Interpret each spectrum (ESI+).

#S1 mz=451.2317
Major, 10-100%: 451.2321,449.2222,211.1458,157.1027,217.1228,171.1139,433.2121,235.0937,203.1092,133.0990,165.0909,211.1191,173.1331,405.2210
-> Ion formula probably C24H35O8+. A better scan would help confirm this. Some main peaks are unassigned, so the spectrum may be mixed. Eluted at 3.8 min.

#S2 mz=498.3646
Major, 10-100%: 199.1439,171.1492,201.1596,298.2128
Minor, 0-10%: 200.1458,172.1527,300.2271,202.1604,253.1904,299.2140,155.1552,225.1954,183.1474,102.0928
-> C25H48N5O5+; most likely C25H47N5O5 as [M+H]+. No structure assigned. Likely class: Carboxylic acids and derivatives. Confidence 0.80. Eluted at 3.9 min.
Fragment ions: 298.2128 C15H28N3O3+ | 201.1596 C10H21N2O2+ | 199.1439 C10H19N2O2+ | 171.1492 C9H19N2O+
Ranked candidates for C25H47N5O5 [M+H]+: CC(C)C(C=O)NC(=O)C(NC(=O)C(NC(=O)C(NC(=O)C(N)C(C)C)C(C)C)C(C)C)C(C)C (in silico) (0.12) | not listed (0.88)

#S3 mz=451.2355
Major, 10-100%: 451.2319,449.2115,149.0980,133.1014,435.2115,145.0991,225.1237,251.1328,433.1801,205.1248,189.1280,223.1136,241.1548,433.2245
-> Neutral losses: H2O to 433.2245. Small ions: 133.1014 C10H13+. Eluted at 3.7 min.

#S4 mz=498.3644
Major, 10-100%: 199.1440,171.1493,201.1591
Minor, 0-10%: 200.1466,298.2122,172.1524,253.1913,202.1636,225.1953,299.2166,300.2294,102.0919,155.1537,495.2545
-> C25H48N5O5+; most likely C25H47N5O5 as [M+H]+. No structure assigned. Likely class: Carboxylic acids and derivatives. Confidence 0.80. Eluted at 3.9 min.
Fragment ions: 298.2122 C15H28N3O3+ | 201.1591 C10H21N2O2+ | 199.1440 C10H19N2O2+ | 171.1493 C9H19N2O+
Ranked candidates for C25H47N5O5 [M+H]+: CC(C)C(C=O)NC(=O)C(NC(=O)C(NC(=O)C(NC(=O)C(N)C(C)C)C(C)C)C(C)C)C(C)C (in silico) (0.12) | not listed (0.88)

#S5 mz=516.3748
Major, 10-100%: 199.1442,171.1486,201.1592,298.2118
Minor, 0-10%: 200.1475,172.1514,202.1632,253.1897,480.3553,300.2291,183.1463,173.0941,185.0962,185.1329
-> Ion formula probably C25H50N5O6+. This ion alone may not settle the call. Confidence 0.75. Eluted at 3.8 min.
Fragment ions: 298.2118 C15H28N3O3+ | 201.1592 C10H21N2O2+ | 199.1442 C10H19N2O2+ | 171.1486 C9H19N2O+

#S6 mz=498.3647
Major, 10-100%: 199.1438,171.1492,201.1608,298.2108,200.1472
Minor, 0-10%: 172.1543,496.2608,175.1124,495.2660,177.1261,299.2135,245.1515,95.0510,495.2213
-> C25H48N5O5+; most likely C25H47N5O5 as [M+H]+. No structure assigned. Likely class: Carboxylic acids and derivatives. Confidence 0.76. Eluted at 3.7 min.
Fragment ions: 298.2108 C15H28N3O3+ | 199.1438 C10H19N2O2+ | 175.1124 C12H15O+ | 171.1492 C9H19N2O+
Ranked candidates for C25H47N5O5 [M+H]+: CC(C)C(C=O)NC(=O)C(NC(=O)C(NC(=O)C(NC(=O)C(N)C(C)C)C(C)C)C(C)C)C(C)C (in silico) (0.12) | not listed (0.88)

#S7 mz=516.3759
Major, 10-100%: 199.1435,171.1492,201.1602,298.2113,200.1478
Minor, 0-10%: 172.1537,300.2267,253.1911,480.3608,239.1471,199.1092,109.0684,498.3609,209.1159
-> Ion formula probably C25H50N5O6+. This ion alone may not settle the call. Confidence 0.63. Eluted at 3.7 min.
Fragment ions: 300.2267 C15H30N3O3+ | 298.2113 C15H28N3O3+ | 201.1602 C10H21N2O2+ | 199.1435 C10H19N2O2+ | 171.1492 C9H19N2O+

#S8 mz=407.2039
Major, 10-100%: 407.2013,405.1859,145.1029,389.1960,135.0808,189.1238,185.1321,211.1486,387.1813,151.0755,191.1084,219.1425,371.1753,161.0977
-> Ion formula probably C20H32NaO7+. Eluted at 3.8 min.

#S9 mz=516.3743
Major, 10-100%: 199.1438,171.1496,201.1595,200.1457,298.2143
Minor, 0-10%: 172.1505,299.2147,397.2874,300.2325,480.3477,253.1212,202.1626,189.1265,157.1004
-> Ion formula probably C25H50N5O6+. This ion alone may not settle the call. Confidence 0.73. Eluted at 3.8 min.
Fragment ions: 201.1595 C10H21N2O2+ | 199.1438 C10H19N2O2+ | 171.1496 C9H19N2O+

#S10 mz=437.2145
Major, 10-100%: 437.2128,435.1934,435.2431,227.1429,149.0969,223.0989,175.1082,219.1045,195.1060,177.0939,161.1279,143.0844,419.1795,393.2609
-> Ion formula probably C21H34NaO8+. A better scan would help confirm this. Eluted at 3.7 min.

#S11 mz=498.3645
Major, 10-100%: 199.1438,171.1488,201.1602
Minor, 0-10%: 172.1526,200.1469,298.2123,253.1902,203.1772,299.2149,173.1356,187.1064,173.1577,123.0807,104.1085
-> C25H48N5O5+; most likely C25H47N5O5 as [M+H]+. No structure assigned. Likely class: Carboxylic acids and derivatives. Confidence 0.79. Eluted at 3.8 min.
Fragment ions: 298.2123 C15H28N3O3+ | 201.1602 C10H21N2O2+ | 199.1438 C10H19N2O2+ | 171.1488 C9H19N2O+
Ranked candidates for C25H47N5O5 [M+H]+: CC(C)C(C=O)NC(=O)C(NC(=O)C(NC(=O)C(NC(=O)C(N)C(C)C)C(C)C)C(C)C)C(C)C (in silico) (0.12) | not listed (0.88)

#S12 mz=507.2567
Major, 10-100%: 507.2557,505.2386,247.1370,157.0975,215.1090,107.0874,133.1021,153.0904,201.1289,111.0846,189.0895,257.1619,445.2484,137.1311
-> Ion formula probably C27H39O9+. A better scan would help confirm this. Eluted at 3.8 min.

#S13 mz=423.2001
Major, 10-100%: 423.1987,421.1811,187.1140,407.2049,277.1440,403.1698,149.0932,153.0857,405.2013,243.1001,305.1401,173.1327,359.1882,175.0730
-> Ion formula probably C20H32NaO8+. A better scan would help confirm this. Eluted at 3.6 min.

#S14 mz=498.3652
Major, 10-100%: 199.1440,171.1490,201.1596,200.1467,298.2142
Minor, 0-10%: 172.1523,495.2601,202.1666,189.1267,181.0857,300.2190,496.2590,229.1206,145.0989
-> C25H48N5O5+; most likely C25H47N5O5 as [M+H]+. No structure assigned. Likely class: Carboxylic acids and derivatives. Confidence 0.78. Eluted at 3.7 min.
Fragment ions: 202.1666 C8H20N5O+ | 201.1596 C10H21N2O2+ | 199.1440 C10H19N2O2+ | 189.1267 C13H17O+ | 171.1490 C9H19N2O+
Ranked candidates for C25H47N5O5 [M+H]+: CC(C)C(C=O)NC(=O)C(NC(=O)C(NC(=O)C(NC(=O)C(N)C(C)C)C(C)C)C(C)C)C(C)C (in silico) (0.12) | not listed (0.88)

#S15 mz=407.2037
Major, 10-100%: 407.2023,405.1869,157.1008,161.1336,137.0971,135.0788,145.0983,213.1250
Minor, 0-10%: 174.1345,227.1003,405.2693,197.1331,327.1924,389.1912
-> Ion formula probably C20H32NaO7+. Confidence 0.86. Eluted at 3.7 min.
Fragment ions: 407.2023 C20H32NaO7+ (precursor) | 389.1912 C20H30NaO6+ | 327.1924 C19H28NaO3+ | 213.1250 C13H18NaO+ | 197.1331 C15H17+ | 157.1008 C12H13+ | 135.0788 C7H12NaO+

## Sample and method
Source: Atta texana
Mass spectrometer: maXis
Method: C18 reversed phase LC, maXis Q-TOF, ESI positive
Extract: dichloromethane-methanol (2:1)
Setting: trash location TM
Material: ant trash material
Data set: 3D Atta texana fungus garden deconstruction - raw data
Keywords: Atta texana, Fungus-growing Atta texana
